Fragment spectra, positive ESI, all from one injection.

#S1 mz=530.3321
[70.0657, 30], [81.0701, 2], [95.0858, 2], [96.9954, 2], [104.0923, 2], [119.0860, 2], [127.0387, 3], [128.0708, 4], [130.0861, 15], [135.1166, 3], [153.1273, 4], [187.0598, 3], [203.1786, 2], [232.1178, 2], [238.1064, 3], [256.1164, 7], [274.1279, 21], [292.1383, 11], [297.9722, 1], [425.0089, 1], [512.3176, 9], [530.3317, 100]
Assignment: Best ion formula, uncertain: C27H48NO9+. Estimated probability 0.51. Retention 8.3 min.
Peaks: 70.0657 C4H8N+; 81.0701 C6H9+; 95.0858 C7H11+; 119.0860 C9H11+; 127.0387 C6H7O3+; 128.0708 C6H10NO2+; 130.0861 C6H12NO2+; 135.1166 C10H15+; 153.1273 C10H17O+; 187.0598 C8H11O5+; 203.1786 C15H23+; 232.1178 C10H18NO5+; 238.1064 C12H16NO4+; 274.1279 C12H20NO6+; 292.1383 C12H22NO7+; 530.3317 precursor

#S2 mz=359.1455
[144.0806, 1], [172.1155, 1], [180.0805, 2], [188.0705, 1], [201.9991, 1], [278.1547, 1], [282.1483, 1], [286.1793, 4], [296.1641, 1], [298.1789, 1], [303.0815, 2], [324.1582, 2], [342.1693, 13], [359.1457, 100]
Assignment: Best ion formula, uncertain: C18H24NaO6+. Another ion of the same compound would help confirm this. Retention 8.4 min.

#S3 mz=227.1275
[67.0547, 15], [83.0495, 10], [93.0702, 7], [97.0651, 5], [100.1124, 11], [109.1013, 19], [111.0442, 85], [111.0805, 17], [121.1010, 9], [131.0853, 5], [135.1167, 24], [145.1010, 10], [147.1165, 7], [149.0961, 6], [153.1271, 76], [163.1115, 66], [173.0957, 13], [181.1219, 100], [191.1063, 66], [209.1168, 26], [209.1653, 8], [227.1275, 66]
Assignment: Likely formula C12H18O4 ([M+H]+, ion C12H19O4+). Estimated probability 0.84. Retention 8.4 min.
Peaks: 67.0547 C5H7+; 83.0495 C5H7O+; 93.0702 C7H9+; 97.0651 C6H9O+; 109.1013 C8H13+; 111.0442 C6H7O2+; 111.0805 C7H11O+; 121.1010 C9H13+; 131.0853 C10H11+; 135.1167 C10H15+; 145.1010 C11H13+; 147.1165 C11H15+; 149.0961 C10H13O+; 153.1271 C10H17O+; 163.1115 C11H15O+; 173.0957 C12H13O+; 181.1219 C11H17O2+; 191.1063 C12H15O2+; 209.1168 C12H17O3+; 227.1275 precursor

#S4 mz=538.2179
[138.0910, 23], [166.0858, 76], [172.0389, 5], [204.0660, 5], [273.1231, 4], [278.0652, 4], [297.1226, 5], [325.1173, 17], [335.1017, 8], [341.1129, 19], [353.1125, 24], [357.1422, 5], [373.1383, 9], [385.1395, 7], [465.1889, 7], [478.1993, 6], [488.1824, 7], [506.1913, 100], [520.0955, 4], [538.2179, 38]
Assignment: Likely formula C28H31N3O8 ([M+H]+, ion C28H32N3O8+). Estimated probability 0.81. Retention 8.5 min.
Peaks: 138.0910 C8H12NO+; 166.0858 C9H12NO2+; 172.0389 C10H6NO2+; 204.0660 C11H10NO3+; 273.1231 C15H17N2O3+; 278.0652 C13H12NO6+; 297.1226 C17H17N2O3+; 325.1173 C18H17N2O4+; 335.1017 C19H15N2O4+; 341.1129 C18H17N2O5+; 353.1125 C19H17N2O5+; 373.1383 C19H21N2O6+; 385.1395 C20H21N2O6+; 488.1824 C27H26N3O6+; 506.1913 C27H28N3O7+; 538.2179 precursor

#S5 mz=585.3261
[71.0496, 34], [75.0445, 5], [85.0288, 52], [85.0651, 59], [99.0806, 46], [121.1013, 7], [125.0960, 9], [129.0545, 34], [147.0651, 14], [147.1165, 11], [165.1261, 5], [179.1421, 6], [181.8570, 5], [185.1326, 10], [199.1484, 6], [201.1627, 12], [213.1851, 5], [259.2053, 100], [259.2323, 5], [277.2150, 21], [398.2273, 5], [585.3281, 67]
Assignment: Fragments with one fitting formula: 147.1165 C11H15+, 147.0651 C6H11O4+, 129.0545 C6H9O3+, 125.0960 C8H13O+, 121.1013 C9H13+, 99.0806 C6H11O+, 85.0651 C5H9O+, 85.0288 C4H5O2+. Retention 8.6 min.

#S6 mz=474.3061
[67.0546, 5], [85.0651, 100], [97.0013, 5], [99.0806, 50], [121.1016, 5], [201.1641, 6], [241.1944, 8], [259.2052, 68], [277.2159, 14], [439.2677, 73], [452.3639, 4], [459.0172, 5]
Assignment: Best ion formula, uncertain: C24H44NO8+. Estimated probability 0.65. Retention 8.8 min.
Peaks: 67.0546 C5H7+; 85.0651 C5H9O+; 99.0806 C6H11O+; 121.1016 C9H13+; 201.1641 C15H21+; 241.1944 C18H25+; 259.2052 C18H27O+; 277.2159 C18H29O2+; 439.2677 C24H39O7+

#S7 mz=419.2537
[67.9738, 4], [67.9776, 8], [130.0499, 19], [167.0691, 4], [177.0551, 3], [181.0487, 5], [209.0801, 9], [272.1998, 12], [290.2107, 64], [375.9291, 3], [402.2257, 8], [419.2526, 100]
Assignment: Best ion formula, uncertain: C23H35N2O5+. Estimated probability 0.65. Retention 8.9 min.
Peaks: 130.0499 C5H8NO3+; 177.0551 C10H9O3+; 181.0487 C9H9O4+; 209.0801 C11H13O4+; 272.1998 C18H26NO+; 290.2107 C18H28NO2+; 419.2526 precursor

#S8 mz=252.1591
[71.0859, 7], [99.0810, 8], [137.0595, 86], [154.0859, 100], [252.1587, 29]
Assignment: [M+H]+ of C14H21NO3; a weak lead is N-[2-(3,4-dihydroxyphenyl)ethyl]hexanamide, CCCCCC(=O)NCCc1ccc(O)c(O)c1 or something close to it. Estimated probability 0.53. Retention 9.0 min.
Peaks: 71.0859 C5H11+; 99.0810 C6H11O+; 137.0595 C8H9O2+; 154.0859 C8H12NO2+; 252.1587 precursor
Ranked candidates for C14H21NO3 [M+H]+: N-[2-(3,4-dihydroxyphenyl)ethyl]hexanamide, CCCCCC(=O)NCCc1ccc(O)c(O)c1: 0.23; something else: 0.77

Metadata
Sample origin: Solanum
Mass spectrometer: Q Exactive Plus
Study design: Herbarium leaf specimens from 15 Solanum species were profiled by untargeted LC-MS/MS. The design is a survey of species chemistry, with no treatment groups.
Preparation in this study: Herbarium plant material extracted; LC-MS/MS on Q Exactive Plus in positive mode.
Method: positive mode, Q Exactive Plus
Material: herbarium plant specimen
Data set: RFA Herbarium Solanum samples 2018
Repository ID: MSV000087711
